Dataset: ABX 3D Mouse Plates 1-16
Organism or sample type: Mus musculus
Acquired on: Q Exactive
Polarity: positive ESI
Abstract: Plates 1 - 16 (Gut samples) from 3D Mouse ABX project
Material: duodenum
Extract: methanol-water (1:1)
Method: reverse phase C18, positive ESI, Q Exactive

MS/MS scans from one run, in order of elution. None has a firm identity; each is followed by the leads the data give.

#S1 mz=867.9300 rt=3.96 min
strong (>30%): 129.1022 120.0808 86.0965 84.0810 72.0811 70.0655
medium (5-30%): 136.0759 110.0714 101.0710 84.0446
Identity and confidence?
Fragments with one fitting formula: 136.0759 C8H10NO+, 120.0808 C8H10N+, 110.0714 C5H8N3+, 101.0710 C4H9N2O+, 86.0965 C5H12N+, 84.0810 C5H10N+, 84.0446 C4H6NO+, 72.0811 C4H10N+, 70.0655 C4H8N+. Often a marker: 136.0759 (tyrosine immonium), 120.0808 (phenylalanine immonium), 110.0714 (histidine immonium); isomers are possible. No confident formula. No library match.

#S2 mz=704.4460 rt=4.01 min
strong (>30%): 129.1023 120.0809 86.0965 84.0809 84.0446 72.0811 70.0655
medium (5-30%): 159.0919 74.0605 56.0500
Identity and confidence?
Candidate ion formulas, none certain: C36H63N3NaO9+ (93% of fragment height). If right, neutral C36H63N3O9, [M+Na]+. Under C36H63N3NaO9+: fragments: 159.0919 C10H11N2+, 120.0809 C8H10N+, 86.0965 C5H12N+, 84.0809 C5H10N+, 84.0446 C4H6NO+, 74.0605 C3H8NO+, 72.0811 C4H10N+, 70.0655 C4H8N+, 56.0500 C3H6N+. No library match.

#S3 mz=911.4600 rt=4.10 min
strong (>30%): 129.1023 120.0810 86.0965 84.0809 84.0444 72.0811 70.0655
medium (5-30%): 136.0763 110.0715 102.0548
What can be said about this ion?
Fragments with one fitting formula: 136.0763 C8H10NO+, 120.0810 C8H10N+, 110.0715 C5H8N3+, 102.0548 C4H8NO2+, 86.0965 C5H12N+, 84.0809 C5H10N+, 84.0444 C4H6NO+, 72.0811 C4H10N+, 70.0655 C4H8N+. Often a marker: 136.0763 (tyrosine immonium), 120.0810 (phenylalanine immonium), 110.0715 (histidine immonium); isomers are possible. No confident formula. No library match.

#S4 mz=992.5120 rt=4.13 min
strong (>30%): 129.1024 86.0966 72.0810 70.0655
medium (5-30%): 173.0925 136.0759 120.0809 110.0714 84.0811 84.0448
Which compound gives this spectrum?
Fragments with one fitting formula: 173.0925 C7H13N2O3+, 136.0759 C8H10NO+, 120.0809 C8H10N+, 110.0714 C5H8N3+, 86.0966 C5H12N+, 84.0811 C5H10N+, 84.0448 C4H6NO+, 72.0810 C4H10N+, 70.0655 C4H8N+. Often a marker: 136.0759 (tyrosine immonium), 120.0809 (phenylalanine immonium), 110.0714 (histidine immonium); isomers are possible. No confident formula. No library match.

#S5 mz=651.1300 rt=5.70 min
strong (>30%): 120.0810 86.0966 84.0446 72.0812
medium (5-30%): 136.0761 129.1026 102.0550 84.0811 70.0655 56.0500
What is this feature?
Fragments with one fitting formula: 136.0761 C8H10NO+, 120.0810 C8H10N+, 102.0550 C4H8NO2+, 86.0966 C5H12N+, 84.0811 C5H10N+, 84.0446 C4H6NO+, 72.0812 C4H10N+, 70.0655 C4H8N+, 56.0500 C3H6N+. Often a marker: 120.0810 (phenylalanine immonium), 86.0966 (leucine or isoleucine immonium), 84.0446 (glutamate or glutamine fragment); isomers are possible. Candidate ion formulas, none certain: C27H27N2O17+ (79% of fragment height). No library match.

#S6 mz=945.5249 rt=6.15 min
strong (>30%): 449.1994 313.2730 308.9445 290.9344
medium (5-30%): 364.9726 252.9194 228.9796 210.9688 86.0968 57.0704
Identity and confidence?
Fragments with one fitting formula: 86.0968 C5H12N+, 57.0704 C4H9+. Often a marker: 86.0968 (leucine or isoleucine immonium); isomers are possible. No confident formula. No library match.

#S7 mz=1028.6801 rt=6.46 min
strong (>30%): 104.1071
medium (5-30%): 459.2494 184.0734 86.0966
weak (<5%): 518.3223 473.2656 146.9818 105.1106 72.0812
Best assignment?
Fragments with one fitting formula: 104.1071 C5H14NO+, 86.0966 C5H12N+. Often a marker: 104.1071 (choline); isomers are possible. No confident formula. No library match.

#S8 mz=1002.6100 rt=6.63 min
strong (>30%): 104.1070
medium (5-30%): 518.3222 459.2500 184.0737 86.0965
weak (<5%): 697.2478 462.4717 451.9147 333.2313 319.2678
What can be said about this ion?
Fragments with one fitting formula: 104.1070 C5H14NO+, 86.0965 C5H12N+. Often a marker: 104.1070 (choline); isomers are possible. No confident formula. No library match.

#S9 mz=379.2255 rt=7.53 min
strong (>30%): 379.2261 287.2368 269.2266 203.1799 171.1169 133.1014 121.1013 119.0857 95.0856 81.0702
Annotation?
Fragments with one fitting formula: 171.1169 C13H15+, 133.1014 C10H13+, 121.1013 C9H13+, 119.0857 C9H11+, 95.0856 C7H11+, 81.0702 C6H9+. Candidate ion formulas, none certain: C25H31O3+ (100% of fragment height). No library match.

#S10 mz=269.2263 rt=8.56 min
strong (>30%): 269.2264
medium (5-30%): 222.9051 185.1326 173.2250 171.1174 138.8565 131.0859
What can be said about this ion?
Best ion formula, uncertain: C20H29+. (p = 0.87).
Fragment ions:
- m/z 269.2264 precursor
- m/z 185.1326 C14H17+ (loss of C6H12)
- m/z 171.1174 C13H15+ (loss of C7H14)
- m/z 131.0859 C10H11+
